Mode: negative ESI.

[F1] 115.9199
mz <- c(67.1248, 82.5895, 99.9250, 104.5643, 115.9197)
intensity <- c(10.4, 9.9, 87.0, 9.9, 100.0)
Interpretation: Reads as inorganic or metal-containing ion. A better scan would help confirm this. (p = 0.78) The spectrum may be mixed. Retention time: 207 s. Collision energy 57.

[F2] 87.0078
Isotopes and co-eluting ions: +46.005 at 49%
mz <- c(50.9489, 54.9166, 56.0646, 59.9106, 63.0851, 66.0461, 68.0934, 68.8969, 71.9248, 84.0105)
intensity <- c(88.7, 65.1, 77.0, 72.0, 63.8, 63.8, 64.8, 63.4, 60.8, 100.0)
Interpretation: Ion formula probably C3H3O3-. Another ion of the same compound would help confirm this. Some main peaks are unassigned, so the spectrum may be mixed. Retention time: 207 s. Collision energy 57.

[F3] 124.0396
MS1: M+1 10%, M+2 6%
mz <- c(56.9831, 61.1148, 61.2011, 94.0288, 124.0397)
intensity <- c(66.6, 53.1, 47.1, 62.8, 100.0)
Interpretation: The ion is C6H6NO2-. A better scan would help confirm this. Some main peaks are unassigned, so the spectrum may be mixed. Retention time: 208 s. Collision energy 57.

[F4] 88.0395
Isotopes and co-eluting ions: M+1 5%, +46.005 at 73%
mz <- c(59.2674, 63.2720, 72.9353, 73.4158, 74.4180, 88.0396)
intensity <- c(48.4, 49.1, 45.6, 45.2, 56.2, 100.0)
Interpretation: Ion formula probably C3H6NO2-. May be an in-source fragment. Some main peaks are unassigned, so the spectrum may be mixed. Retention time: 208 s. Collision energy 57.

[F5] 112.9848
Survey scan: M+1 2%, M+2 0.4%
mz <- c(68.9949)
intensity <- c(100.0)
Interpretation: [M-H]- of C2HF3O2, probably Trifluoroacetic acid, O=C(O)C(F)(F)F. Likely class: Carboxylic acids and derivatives. (p = 0.77). Retention time: 208 s. Collision energy 57.
Ranked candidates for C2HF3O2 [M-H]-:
  Trifluoroacetic acid, O=C(O)C(F)(F)F (77%)
  none of these (23%)
Peaks:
  68.9949 CF3-

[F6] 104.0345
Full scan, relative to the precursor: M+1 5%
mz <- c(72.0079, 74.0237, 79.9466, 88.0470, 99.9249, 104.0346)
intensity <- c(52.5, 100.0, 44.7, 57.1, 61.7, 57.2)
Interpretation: Ion formula probably C3H6NO3-. Retention time: 209 s. Collision energy 57.

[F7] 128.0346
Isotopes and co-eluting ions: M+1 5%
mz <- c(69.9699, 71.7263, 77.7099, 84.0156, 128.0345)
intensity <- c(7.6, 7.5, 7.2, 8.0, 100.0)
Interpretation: The ion is C5H6NO3-. A better scan would help confirm this. Retention time: 210 s. Collision energy 57.

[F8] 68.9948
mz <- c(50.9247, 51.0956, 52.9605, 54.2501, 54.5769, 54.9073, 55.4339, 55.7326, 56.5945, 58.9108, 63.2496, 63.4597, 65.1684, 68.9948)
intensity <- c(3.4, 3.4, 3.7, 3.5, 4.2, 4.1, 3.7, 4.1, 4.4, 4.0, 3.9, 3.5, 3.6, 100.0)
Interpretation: Reads as inorganic or metal-containing ion. (p = 0.65). Retention time: 210 s. Collision energy 57.

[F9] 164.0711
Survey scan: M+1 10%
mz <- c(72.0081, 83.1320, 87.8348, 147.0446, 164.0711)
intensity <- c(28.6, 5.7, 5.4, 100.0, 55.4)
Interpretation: C9H11NO2, seen as [M-H]-; assigned to Phenylalanine, NC(Cc1ccccc1)C(=O)O. Likely class: Carboxylic acids and derivatives. (p = 0.97). Retention time: 210 s. Collision energy 57.
Ranked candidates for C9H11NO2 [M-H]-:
  Phenylalanine, NC(Cc1ccccc1)C(=O)O (97%)
  none of these (3%)
Peaks:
  72.0081 C2H2NO2-
  147.0446 C9H7O2-
  164.0711 C9H10NO2- (precursor)

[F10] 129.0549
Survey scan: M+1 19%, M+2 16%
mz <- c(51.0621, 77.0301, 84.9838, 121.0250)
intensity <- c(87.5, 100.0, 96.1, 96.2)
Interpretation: Ion formula probably C6H9O3-. Some main peaks are unassigned, so the spectrum may be mixed. Retention time: 210 s. Collision energy 57.

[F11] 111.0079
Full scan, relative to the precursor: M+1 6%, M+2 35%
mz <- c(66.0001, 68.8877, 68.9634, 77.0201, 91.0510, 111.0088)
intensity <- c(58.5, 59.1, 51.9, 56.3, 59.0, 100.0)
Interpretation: Ion formula probably C5H3O3-. A better scan would help confirm this. Some main peaks are unassigned, so the spectrum may be mixed. Retention time: 211 s. Collision energy 57.

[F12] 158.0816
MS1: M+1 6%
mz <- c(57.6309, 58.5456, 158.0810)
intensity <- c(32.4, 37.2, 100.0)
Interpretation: Ion formula probably C7H12NO3-. A better scan would help confirm this. Retention time: 211 s. Collision energy 57.

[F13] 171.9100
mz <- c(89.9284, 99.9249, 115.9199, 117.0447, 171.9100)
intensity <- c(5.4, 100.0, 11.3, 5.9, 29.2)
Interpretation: Reads as inorganic or metal-containing ion. (p = 0.65). Retention time: 212 s. Collision energy 57.

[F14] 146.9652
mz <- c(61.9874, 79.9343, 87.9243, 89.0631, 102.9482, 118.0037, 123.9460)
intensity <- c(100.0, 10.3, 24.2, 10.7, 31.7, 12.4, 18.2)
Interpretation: Reads as inorganic or metal-containing ion. A better scan would help confirm this. (p = 0.74) The spectrum may be mixed. Retention time: 212 s. Collision energy 57.

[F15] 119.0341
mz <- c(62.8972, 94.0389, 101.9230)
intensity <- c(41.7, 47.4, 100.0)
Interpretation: Ion formula probably C4H7O4-. The spectrum may be mixed. Retention time: 212 s. Collision energy 57.

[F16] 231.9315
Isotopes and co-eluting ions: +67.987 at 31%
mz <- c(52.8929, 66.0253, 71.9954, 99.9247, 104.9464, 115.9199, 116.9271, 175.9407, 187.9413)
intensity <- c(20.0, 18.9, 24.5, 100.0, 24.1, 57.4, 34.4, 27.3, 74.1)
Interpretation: Reads as inorganic or metal-containing ion. (p = 0.80). Retention time: 212 s. Collision energy 57.

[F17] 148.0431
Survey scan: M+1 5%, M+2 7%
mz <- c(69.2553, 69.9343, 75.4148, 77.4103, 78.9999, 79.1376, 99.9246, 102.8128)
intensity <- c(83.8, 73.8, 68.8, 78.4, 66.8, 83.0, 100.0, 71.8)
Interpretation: Ion formula probably C5H10NO2S-. Some main peaks are unassigned, so the spectrum may be mixed. Retention time: 213 s. Collision energy 57.

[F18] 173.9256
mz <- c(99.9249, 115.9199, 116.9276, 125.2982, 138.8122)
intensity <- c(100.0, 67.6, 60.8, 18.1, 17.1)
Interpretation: Reads as metal adduct ion. (p = 0.86). Retention time: 214 s. Collision energy 57.

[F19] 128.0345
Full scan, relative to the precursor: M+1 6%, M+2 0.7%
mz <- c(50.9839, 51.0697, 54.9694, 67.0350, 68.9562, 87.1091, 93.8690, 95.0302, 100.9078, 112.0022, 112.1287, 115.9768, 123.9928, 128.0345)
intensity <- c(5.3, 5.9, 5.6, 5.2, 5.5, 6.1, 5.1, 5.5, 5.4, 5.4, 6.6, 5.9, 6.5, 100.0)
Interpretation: Ion formula probably C5H6NO3-. A better scan would help confirm this. Retention time: 214 s. Collision energy 57.

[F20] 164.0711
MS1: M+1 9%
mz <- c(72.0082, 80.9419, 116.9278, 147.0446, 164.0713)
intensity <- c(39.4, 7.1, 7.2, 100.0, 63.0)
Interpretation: [M-H]- of C9H11NO2, probably Phenylalanine, NC(Cc1ccccc1)C(=O)O. Likely class: Carboxylic acids and derivatives. (p = 0.75). Retention time: 215 s. Collision energy 57.
Ranked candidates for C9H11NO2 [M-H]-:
  Phenylalanine, NC(Cc1ccccc1)C(=O)O (75%)
  none of these (25%)
Peaks:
  72.0082 C2H2NO2-
  147.0446 C9H7O2-
  164.0713 C9H10NO2- (precursor)

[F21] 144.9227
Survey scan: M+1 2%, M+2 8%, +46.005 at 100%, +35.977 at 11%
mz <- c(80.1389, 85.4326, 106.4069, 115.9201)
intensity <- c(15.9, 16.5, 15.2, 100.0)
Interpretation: Likely iron adduct ion: FeC2HO4-. A better scan would help confirm this. (p = 0.90). Retention time: 215 s. Collision energy 57.

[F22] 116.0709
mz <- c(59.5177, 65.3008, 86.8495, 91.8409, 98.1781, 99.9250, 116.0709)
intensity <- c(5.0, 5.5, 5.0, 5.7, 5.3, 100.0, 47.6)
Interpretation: Ion formula probably C5H10NO2-. A better scan would help confirm this. The spectrum may be mixed. Retention time: 215 s. Collision energy 57.

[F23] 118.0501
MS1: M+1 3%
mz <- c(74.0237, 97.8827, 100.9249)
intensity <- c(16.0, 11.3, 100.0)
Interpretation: Ion formula probably C4H8NO3-. Retention time: 215 s. Collision energy 57.

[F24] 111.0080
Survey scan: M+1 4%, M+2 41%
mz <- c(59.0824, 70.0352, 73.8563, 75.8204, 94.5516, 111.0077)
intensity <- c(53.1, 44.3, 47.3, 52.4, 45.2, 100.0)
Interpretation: Ion formula probably C5H3O3-. A better scan would help confirm this. Some main peaks are unassigned, so the spectrum may be mixed. Retention time: 215 s. Collision energy 57.

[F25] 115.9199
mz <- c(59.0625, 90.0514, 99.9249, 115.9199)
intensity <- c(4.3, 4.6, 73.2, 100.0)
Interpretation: Reads as inorganic or metal-containing ion. A better scan would help confirm this. (p = 0.78) The spectrum may be mixed. Retention time: 215 s. Collision energy 57.

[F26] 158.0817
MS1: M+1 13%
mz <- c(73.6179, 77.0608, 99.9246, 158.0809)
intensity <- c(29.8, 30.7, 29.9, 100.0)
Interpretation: Ion formula probably C7H12NO3-. A better scan would help confirm this. Retention time: 216 s. Collision energy 57.

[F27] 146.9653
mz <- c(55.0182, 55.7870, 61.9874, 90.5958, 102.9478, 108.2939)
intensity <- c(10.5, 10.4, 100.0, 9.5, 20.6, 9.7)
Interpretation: Reads as inorganic or metal-containing ion. A better scan would help confirm this. (p = 0.77) The spectrum may be mixed. Retention time: 216 s. Collision energy 57.

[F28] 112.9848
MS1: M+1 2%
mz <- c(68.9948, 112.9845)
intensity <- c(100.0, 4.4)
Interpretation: [M-H]- of C2HF3O2, probably Trifluoroacetic acid, O=C(O)C(F)(F)F. Likely class: Carboxylic acids and derivatives. A better scan would help confirm this. (p = 0.77). Retention time: 217 s. Collision energy 57.
Ranked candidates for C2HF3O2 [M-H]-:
  Trifluoroacetic acid, O=C(O)C(F)(F)F (77%)
  none of these (23%)
Peaks:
  68.9948 CF3-
  112.9845 C2F3O2- (precursor)

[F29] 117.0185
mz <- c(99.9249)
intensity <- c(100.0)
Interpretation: The ion is C4H5O4-. The spectrum may be mixed. Retention time: 217 s. Collision energy 57.

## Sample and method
Instrument: Thermo Q Exactive HF hybrid Orbitrap
Material: bacterial growth medium
Run type: medium control
Medium: Brain Heart Infusion
Dose: 20 µM
This injection: chromatography: HILIC; ACQUITY UPLC BEH Amide (150 x 2.1mm,1.7um); sample source: bacterial growth media
Dataset: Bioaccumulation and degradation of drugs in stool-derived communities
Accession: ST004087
